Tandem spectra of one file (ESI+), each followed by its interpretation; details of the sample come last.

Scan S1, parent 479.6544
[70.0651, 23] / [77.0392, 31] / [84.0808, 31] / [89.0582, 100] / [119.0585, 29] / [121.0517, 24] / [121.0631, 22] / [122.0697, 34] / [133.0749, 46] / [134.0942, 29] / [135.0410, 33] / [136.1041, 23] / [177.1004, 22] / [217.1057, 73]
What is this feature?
Fragments with one fitting formula: 84.0808 C5H10N+, 70.0651 C4H8N+. It comes off at 84 s.

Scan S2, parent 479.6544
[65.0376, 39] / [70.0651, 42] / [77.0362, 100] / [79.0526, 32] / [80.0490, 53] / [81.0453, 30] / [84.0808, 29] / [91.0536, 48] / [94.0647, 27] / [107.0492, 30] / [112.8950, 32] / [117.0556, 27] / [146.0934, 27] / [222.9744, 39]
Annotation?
Fragments with one fitting formula: 107.0492 C7H7O+, 84.0808 C5H10N+, 70.0651 C4H8N+. It comes off at 84 s.

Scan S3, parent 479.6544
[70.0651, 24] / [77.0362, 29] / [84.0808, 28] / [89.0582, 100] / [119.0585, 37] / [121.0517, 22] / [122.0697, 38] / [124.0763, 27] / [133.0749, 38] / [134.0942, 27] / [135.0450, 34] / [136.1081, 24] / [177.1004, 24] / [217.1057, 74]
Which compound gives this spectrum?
Fragments with one fitting formula: 84.0808 C5H10N+, 70.0651 C4H8N+. It comes off at 84 s.

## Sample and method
Organism listed for the study: Water
Sample: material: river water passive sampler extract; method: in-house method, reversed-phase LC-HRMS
